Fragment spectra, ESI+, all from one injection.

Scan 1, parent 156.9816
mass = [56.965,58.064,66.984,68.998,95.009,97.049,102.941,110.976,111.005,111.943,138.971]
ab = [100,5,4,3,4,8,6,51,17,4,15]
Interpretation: Reads as inorganic or metal-containing ion. Estimated probability 0.80. It comes off at 2.7 min.

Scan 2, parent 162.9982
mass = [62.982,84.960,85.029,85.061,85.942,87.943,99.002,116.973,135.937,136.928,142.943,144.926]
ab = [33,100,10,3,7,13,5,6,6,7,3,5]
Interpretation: Reads as inorganic or metal-containing ion. A better scan would help confirm this. Estimated probability 0.66. It comes off at 2.7 min.

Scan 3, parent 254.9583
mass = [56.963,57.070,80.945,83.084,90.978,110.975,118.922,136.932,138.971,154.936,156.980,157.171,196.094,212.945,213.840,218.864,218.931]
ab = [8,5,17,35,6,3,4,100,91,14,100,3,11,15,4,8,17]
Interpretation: Reads as inorganic or metal-containing ion. Estimated probability 0.80. It comes off at 2.7 min.

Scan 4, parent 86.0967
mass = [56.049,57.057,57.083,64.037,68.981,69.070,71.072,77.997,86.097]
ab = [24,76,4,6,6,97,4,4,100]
label = ["C3H6N+ (loss of C2H6)","","","","","C5H9+ (loss of NH3)","","","C5H12N+ (precursor)"]
Interpretation: Likely formula C5H11N ([M+H]+, ion C5H12N+). Estimated probability 0.81. It comes off at 2.7 min.

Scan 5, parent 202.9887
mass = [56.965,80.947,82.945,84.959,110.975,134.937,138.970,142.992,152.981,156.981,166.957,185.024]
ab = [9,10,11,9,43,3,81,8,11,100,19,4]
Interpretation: Reads as inorganic or metal-containing ion. Estimated probability 0.80. It comes off at 2.7 min.

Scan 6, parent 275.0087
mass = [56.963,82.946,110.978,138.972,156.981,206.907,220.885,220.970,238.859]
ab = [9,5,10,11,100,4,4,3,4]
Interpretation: Reads as inorganic or metal-containing ion. Estimated probability 0.80. It comes off at 2.8 min.

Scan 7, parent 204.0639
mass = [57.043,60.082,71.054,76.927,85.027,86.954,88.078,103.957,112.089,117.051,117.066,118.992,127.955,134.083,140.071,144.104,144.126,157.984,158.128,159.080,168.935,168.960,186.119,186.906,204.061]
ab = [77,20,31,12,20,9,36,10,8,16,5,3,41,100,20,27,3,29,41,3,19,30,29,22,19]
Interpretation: Ion formula probably C9H11NNaO3+. Another ion of the same compound would help confirm this. It comes off at 2.8 min.

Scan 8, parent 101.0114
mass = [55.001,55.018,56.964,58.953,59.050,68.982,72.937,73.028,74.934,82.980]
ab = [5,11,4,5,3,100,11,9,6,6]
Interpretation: Reads as inorganic or metal-containing ion. Estimated probability 0.80. It comes off at 2.8 min.

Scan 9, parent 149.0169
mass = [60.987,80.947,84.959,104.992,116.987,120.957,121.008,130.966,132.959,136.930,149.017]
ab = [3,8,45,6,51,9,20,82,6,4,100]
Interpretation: Reads as inorganic or metal-containing ion. Estimated probability 0.80. It comes off at 2.9 min.

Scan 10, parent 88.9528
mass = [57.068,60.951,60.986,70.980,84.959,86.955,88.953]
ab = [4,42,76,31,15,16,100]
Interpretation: Reads as inorganic or metal-containing ion. Estimated probability 0.80. It comes off at 3.0 min.

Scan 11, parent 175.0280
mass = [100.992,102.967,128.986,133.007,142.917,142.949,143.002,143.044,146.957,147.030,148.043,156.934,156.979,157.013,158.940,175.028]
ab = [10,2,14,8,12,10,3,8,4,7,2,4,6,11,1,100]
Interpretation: Reads as inorganic or metal-containing ion. A better scan would help confirm this. Estimated probability 0.76. It comes off at 3.0 min.

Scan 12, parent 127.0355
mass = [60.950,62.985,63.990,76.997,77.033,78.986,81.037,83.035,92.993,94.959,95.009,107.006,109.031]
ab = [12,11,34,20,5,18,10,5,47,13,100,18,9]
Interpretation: Probably not a sample metabolite as such: magnesium adduct ion, MgC3H7N2O2+. A better scan would help confirm this. Estimated probability 0.52. It comes off at 3.0 min.

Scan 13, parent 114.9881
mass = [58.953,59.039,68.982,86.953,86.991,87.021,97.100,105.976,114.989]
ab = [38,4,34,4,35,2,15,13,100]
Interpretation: Reads as inorganic or metal-containing ion. A better scan would help confirm this. Estimated probability 0.57. It comes off at 3.0 min.

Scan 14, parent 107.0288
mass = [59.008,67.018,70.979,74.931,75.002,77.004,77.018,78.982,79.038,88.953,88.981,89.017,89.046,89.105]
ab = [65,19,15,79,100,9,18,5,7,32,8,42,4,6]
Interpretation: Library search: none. No confident formula. Precursor loses H2O to 89.017, CH2O to 77.018, CH4O to 75.002. It comes off at 3.0 min.

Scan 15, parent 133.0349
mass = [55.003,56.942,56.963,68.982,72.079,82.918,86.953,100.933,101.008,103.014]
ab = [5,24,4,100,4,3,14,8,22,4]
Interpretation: Probably not a sample metabolite as such: magnesium adduct ion, MgC3H9O4+. Estimated probability 0.74. It comes off at 3.1 min.

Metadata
Sample origin: Mus musculus
Instrument: 6545 Q-TOF LC/MS
Sample metadata: material: bronchoalveolar lavage fluid; treatment: LPS, no vesicle treatment; latitude and longitude as deposited: 40.00 N, 83.02 W; extract: chloroform-methanol-water (1:3:1); health: ARDS (acute respiratory distress syndrome)
Dataset: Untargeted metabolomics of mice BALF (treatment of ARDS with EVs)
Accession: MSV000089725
